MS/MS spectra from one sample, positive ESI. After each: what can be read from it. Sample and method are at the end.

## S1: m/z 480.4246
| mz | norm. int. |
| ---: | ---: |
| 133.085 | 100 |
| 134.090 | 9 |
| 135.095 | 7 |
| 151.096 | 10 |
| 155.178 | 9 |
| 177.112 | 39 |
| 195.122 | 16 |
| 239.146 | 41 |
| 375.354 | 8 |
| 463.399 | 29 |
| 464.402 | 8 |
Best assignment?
Tentatively 2-[2-[2-[2-(2-hexadecoxyethoxy)ethoxy]ethoxy]ethoxy]ethanol, CCCCCCCCCCCCCCCCOCCOCCOCCOCCOCCO or a related isomer (C26H54O6, [M+NH4]+). Class: Organooxygen compounds. Confidence 0.51. Eluted at 633 s.
Chance of each structure for C26H54O6 [M+NH4]+: 2-[2-[2-[2-(2-hexadecoxyethoxy)ethoxy]ethoxy]ethoxy]ethanol, CCCCCCCCCCCCCCCCOCCOCCOCCOCCOCCO: 0.51 | something else: 0.49
Assigned peaks: 463.399 C26H55O6+ | 239.146 C10H23O6+ | 195.122 C8H19O5+ | 155.178 C11H23+ | 151.096 C6H15O4+

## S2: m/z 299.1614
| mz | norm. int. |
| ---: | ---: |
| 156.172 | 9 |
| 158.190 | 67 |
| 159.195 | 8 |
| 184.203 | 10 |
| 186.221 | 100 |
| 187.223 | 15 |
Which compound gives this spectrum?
Tentative composition C19H23O3+. Possibly formed in the source. Eluted at 481 s.

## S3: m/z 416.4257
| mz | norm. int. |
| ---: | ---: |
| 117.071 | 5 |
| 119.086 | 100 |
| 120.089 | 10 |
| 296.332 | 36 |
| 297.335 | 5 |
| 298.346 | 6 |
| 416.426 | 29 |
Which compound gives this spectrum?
C29H54N+; most likely C29H54N as [M]+. No structure assigned. Class: Benzene and substituted derivatives. Confidence 0.76. Eluted at 627 s.
Chance of each structure for C29H54N [M]+: (4-ethylphenyl)methyl-dimethyl-octadecylazanium, CCCCCCCCCCCCCCCCCC[N+](C)(C)Cc1ccc(CC)cc1: 0.48 | something else: 0.52
Assigned peaks: 416.426 precursor | 298.346 C20H44N+ | 296.332 C20H42N+ | 119.086 C9H11+ | 117.071 C9H9+

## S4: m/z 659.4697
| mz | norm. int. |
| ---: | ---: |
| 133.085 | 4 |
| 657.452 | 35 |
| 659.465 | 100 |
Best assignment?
Tentative composition C34H68NaO10+. This ion alone may not settle the call. Eluted at 622 s.

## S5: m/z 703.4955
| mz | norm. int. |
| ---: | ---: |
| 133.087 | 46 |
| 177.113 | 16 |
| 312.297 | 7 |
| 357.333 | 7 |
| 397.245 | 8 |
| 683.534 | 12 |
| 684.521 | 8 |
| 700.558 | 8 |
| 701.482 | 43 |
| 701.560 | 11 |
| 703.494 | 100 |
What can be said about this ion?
Tentative composition C36H72NaO11+. This ion alone may not settle the call. Eluted at 621 s.

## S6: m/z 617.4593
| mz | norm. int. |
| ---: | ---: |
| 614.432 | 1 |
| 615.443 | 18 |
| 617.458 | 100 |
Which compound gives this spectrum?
The ion is C32H66NaO9+. This ion alone may not settle the call. Eluted at 630 s.

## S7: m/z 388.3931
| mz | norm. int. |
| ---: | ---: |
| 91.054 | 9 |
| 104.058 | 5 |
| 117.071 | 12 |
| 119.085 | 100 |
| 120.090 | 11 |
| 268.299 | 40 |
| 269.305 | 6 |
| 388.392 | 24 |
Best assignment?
[M]+ of C27H50N; probably N-Benzyldimethylstearyl ammonium, CCCCCCCCCCCCCCCCCC[N+](C)(C)Cc1ccccc1 or a near isomer. Class: Benzene and substituted derivatives. This scan alone may not settle the call. Confidence 0.86. Eluted at 570 s.
Chance of each structure for C27H50N [M]+: N-Benzyldimethylstearyl ammonium, CCCCCCCCCCCCCCCCCC[N+](C)(C)Cc1ccccc1: 0.86 | something else: 0.14
Assigned peaks: 388.392 precursor | 268.299 C18H38N+ | 119.085 C9H11+ | 117.071 C9H9+ | 91.054 C7H7+

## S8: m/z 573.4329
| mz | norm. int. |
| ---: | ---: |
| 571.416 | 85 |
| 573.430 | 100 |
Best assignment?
Tentative composition C30H62NaO8+. This scan alone may not settle the call. Eluted at 635 s.

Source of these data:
Organism listed for the study: Homo sapiens
Instrument: maXis
Material: child mattress dust
Health: no asthma
Data set: Mattress Dust
Keywords: asthma
Accession: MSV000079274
